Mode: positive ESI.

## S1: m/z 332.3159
{56.0503, 4} = C3H6N+; {57.0706, 19} = C4H9+; {58.0660, 3} = C3H8N+; {60.0450, 2} = C2H6NO+; {71.0861, 13} = C5H11+; {74.0606, 5} = C3H8NO+;
{81.0706, 2} = C6H9+; {84.9603, 2}; {85.1018, 6} = C6H13+; {88.0762, 19} = C4H10NO+; {90.9771, 10}; {118.0866, 5} = C5H12NO2+;
{122.0814, 10} = C4H12NO3+; {135.0029, 10}; {203.1040, 3}; {214.2450, 23}; {223.0638, 9}; {225.0421, 9};
{245.1528, 4}; {264.9613, 3}; {284.2963, 4} = C18H38NO+ (CH4O2 lost); {299.0630, 2}; {300.1655, 2}; {300.9370, 3};
{300.9743, 5}; {301.0762, 3}; {315.1939, 5}; {332.3174, 100} = C19H42NO3+ precursor
Call: Tentative composition C19H42NO3+. The spectrum may be mixed. It comes off at 7.2 min. Energy setting: 40.

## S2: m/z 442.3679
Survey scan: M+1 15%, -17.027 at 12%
{55.0549, 2} = C4H7+; {69.0705, 3} = C5H9+; {81.0700, 2} = C6H9+; {83.0860, 2} = C6H11+; {84.0812, 1} = C5H10N+; {90.9766, 3};
{91.0545, 1} = C7H7+; {93.0704, 2} = C7H9+; {95.0858, 2} = C7H11+; {96.0811, 2} = C6H10N+; {107.0858, 2} = C8H11+; {109.1010, 2} = C8H13+;
{119.0857, 2} = C9H11+; {131.0856, 1} = C10H11+; {132.0808, 1} = C9H10N+; {134.0972, 3} = C9H12N+; {137.1317, 1}; {214.1668, 1};
{214.2028, 3}; {214.2383, 7}; {227.8557, 1}; {256.1691, 4} = C17H22NO+; {258.1854, 2} = C17H24NO+; {264.2679, 4};
{300.9583, 4}; {375.1833, 6}; {424.3579, 13} = C29H46NO+ (H2O lost); {442.3674, 100} = C29H48NO2+ precursor
Call: Tentative composition C29H48NO2+. It comes off at 7.2 min. Energy setting: 40.

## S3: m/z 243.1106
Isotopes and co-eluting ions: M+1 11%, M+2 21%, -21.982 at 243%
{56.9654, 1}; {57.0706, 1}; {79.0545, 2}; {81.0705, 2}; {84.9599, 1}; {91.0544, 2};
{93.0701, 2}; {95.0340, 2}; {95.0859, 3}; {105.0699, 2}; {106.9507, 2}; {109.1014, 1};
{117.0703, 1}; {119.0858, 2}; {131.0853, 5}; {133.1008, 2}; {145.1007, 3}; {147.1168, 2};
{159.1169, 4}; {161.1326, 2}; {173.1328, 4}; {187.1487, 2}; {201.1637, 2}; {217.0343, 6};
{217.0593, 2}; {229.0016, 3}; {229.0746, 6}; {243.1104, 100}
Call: The ion is C12H16N2NaO2+. This ion alone may not settle the call. It comes off at 7.2 min. Energy setting: 40.

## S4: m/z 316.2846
{57.0706, 60} = C4H9+; {60.0451, 100} = C2H6NO+; {70.0658, 40} = C4H8N+; {71.0861, 35} = C5H11+; {85.1017, 22} = C6H13+; {88.0762, 60} = C4H10NO+;
{106.0866, 100} = C4H12NO2+; {213.9243, 35}; {213.9506, 18}; {280.2640, 14} = C18H34NO+ (2 H2O lost); {298.2741, 19} = C18H36NO2+ (H2O lost); {300.9745, 12};
{316.2856, 62} = C18H38NO3+ precursor
Call: C18H38NO3+; most likely C18H37NO3 as [M+H]+. No structure assigned. The spectrum may be mixed. It comes off at 7.2 min. Energy setting: 40.
Candidates for C18H37NO3 [M+H]+, with the chance of each: 19% CCCCCCCCCCCCCC(=O)NC(CO)C(C)O (in silico); 81% not listed

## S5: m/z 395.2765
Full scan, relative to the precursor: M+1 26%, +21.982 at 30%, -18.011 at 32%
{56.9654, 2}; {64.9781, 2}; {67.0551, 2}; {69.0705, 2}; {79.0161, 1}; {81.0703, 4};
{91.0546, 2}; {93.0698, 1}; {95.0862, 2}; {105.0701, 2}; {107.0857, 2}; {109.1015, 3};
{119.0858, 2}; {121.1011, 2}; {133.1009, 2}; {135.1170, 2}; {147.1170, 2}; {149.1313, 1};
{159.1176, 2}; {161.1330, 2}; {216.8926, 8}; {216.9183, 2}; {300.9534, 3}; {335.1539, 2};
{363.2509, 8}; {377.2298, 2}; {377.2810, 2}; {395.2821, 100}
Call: Losses from the precursor: CH4O to 363.2509. Small ions: 161.1330 C12H17+, 159.1176 C12H15+, 147.1170 C11H15+, 135.1170 C10H15+, 133.1009 C10H13+, 121.1011 C9H13+, 119.0858 C9H11+, 109.1015 C8H13+, 107.0857 C8H11+, 105.0701 C8H9+, 95.0862 C7H11+, 93.0698 C7H9+, 91.0546 C7H7+, 81.0703 C6H9+, 69.0705 C5H9+, 67.0551 C5H7+. No confident formula. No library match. It comes off at 7.2 min. Energy setting: 40.

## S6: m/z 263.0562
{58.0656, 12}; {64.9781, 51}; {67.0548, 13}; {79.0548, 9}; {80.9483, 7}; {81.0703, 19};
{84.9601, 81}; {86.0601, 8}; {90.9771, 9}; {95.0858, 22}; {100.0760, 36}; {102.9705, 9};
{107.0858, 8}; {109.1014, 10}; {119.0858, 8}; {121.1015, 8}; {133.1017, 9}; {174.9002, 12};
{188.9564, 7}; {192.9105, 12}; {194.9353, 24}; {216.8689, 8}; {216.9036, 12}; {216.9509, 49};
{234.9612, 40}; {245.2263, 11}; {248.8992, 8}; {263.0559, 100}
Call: Small ions: 100.0760 C5H10NO+, 86.0601 C4H8NO+, 79.0548 C6H7+, 67.0548 C5H7+, 58.0656 C3H8N+. No confident formula. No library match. The spectrum may be mixed. It comes off at 7.2 min. Energy setting: 40.

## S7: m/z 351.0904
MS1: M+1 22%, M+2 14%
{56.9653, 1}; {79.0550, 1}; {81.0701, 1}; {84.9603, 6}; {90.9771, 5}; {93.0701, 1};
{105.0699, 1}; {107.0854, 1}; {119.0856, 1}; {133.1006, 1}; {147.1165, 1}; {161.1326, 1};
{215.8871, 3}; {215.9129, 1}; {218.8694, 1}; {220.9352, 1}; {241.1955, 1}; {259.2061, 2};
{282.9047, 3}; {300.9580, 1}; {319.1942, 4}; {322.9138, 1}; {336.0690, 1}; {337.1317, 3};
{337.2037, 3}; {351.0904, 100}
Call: Small ions: 161.1326 C12H17+, 147.1165 C11H15+, 119.0856 C9H11+, 107.0854 C8H11+, 105.0699 C8H9+, 93.0701 C7H9+, 81.0701 C6H9+, 79.0550 C6H7+. No confident formula. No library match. It comes off at 7.2 min. Energy setting: 40.

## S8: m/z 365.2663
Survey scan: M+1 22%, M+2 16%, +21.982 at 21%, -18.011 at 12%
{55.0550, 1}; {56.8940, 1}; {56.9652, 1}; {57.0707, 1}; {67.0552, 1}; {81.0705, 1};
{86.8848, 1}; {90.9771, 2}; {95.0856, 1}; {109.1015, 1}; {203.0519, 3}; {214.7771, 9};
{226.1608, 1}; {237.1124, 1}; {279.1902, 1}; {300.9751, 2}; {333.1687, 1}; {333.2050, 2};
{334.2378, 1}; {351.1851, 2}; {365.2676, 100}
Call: Small ions: 109.1015 C8H13+, 95.0856 C7H11+, 81.0705 C6H9+, 67.0552 C5H7+, 57.0707 C4H9+, 55.0550 C4H7+. No confident formula. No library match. It comes off at 7.2 min. Energy setting: 40.

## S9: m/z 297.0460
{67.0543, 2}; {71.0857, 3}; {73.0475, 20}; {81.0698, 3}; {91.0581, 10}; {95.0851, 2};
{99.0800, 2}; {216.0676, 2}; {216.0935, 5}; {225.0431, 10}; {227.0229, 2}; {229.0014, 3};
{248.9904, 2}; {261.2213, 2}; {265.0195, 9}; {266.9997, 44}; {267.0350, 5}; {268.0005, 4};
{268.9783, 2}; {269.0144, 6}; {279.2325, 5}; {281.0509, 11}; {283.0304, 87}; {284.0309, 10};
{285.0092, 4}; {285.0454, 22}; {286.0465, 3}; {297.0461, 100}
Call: Candidate ion formulas, none certain: C13H14ClN2O2S+ 0.69; C10H17O6S2+ 0.21; C12H14N2O3PS+ 0.10. Top candidate: [M+H]+ of C13H13ClN2O2S. Assuming C13H14ClN2O2S+: assigned ions: 283.0304 C12H12ClN2O2S+, 269.0144 C11H10ClN2O2S+, 267.0350 C12H12ClN2OS+, 266.9997 C11H8ClN2O2S+, 265.0195 C12H10ClN2OS+, 225.0431 C10H10ClN2O2+. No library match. The spectrum may be mixed. It comes off at 7.2 min. Energy setting: 40.

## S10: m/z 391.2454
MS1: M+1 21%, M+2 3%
{57.0706, 1} = C4H9+; {149.0236, 1} = C8H5O3+; {163.0756, 1} = C10H11O2+; {300.9784, 1}; {321.2250, 1}; {323.1599, 2};
{359.2209, 2} = C20H32NaO4+ (CH4O lost); {391.2452, 100} = C21H36NaO5+ precursor
Call: C21H36NaO5+; most likely C21H36O5 as [M+Na]+. No structure assigned. It comes off at 7.2 min. Energy setting: 40.

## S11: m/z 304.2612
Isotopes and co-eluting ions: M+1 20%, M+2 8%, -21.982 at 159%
{57.0704, 2} = C4H9+; {58.0658, 5} = C3H8N+; {64.9779, 2}; {67.0549, 4} = C5H7+; {69.0703, 4} = C5H9+; {79.0547, 2} = C6H7+;
{81.0704, 5} = C6H9+; {82.0418, 2}; {84.9602, 4}; {88.0761, 4} = C4H10NO+; {90.9771, 13}; {91.0546, 11} = C7H7+;
{93.0703, 4} = C7H9+; {95.0859, 3} = C7H11+; {98.0603, 4} = C5H8NO+; {105.0700, 3} = C8H9+; {109.0646, 5} = C7H9O+; {109.1016, 3} = C8H13+;
{125.9469, 2}; {127.0397, 3}; {138.0908, 4}; {173.8085, 2}; {212.2375, 4} = C14H30N+ (C4H5NaO lost); {217.0775, 18};
{256.2638, 5} = C16H34NO+ (C2HNa lost); {273.1486, 3}; {300.9524, 5}; {304.2620, 100} = C18H35NNaO+ precursor
Call: The ion is C18H35NNaO+. Class: Fatty Acyls. This ion alone may not settle the call. It comes off at 7.2 min. Energy setting: 40.

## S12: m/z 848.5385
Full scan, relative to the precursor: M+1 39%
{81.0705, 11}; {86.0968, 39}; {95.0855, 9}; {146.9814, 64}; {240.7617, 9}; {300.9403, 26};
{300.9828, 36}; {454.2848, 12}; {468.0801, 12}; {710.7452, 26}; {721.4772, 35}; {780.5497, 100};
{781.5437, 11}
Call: Small ions: 95.0855 C7H11+, 86.0968 C5H12N+, 81.0705 C6H9+. No confident formula. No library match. It comes off at 7.3 min. Energy setting: 40.

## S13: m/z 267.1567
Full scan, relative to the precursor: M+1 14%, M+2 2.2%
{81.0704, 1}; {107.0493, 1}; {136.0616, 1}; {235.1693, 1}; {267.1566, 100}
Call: Tentative composition C13H24NaO4+. This ion alone may not settle the call. It comes off at 7.3 min. Energy setting: 40.

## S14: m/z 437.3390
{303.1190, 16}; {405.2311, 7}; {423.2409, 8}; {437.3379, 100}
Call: The ion is C28H46NaO2+. This ion alone may not settle the call. The spectrum may be mixed. It comes off at 7.3 min. Energy setting: 40.

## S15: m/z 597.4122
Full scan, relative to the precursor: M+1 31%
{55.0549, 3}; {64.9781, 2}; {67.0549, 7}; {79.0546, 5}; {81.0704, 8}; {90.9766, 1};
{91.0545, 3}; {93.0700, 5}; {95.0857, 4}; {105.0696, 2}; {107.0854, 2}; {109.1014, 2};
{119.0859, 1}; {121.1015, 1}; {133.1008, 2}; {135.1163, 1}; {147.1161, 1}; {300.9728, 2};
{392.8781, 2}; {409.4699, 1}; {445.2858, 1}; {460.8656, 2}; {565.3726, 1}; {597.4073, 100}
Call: Small ions: 121.1015 C9H13+, 119.0859 C9H11+, 109.1014 C8H13+, 107.0854 C8H11+, 105.0696 C8H9+, 95.0857 C7H11+, 93.0700 C7H9+, 91.0545 C7H7+, 81.0704 C6H9+, 79.0546 C6H7+, 67.0549 C5H7+, 55.0549 C4H7+. No confident formula. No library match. It comes off at 7.3 min. Energy setting: 40.

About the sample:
Organism: Triticum aestivum
Mass spectrometer: Thermo Q Exactive HF-X Orbitrap
Material: grain
Strain: Zhengmai 7698
Extract: 80% methanol
Method: positive polarity, C18
Run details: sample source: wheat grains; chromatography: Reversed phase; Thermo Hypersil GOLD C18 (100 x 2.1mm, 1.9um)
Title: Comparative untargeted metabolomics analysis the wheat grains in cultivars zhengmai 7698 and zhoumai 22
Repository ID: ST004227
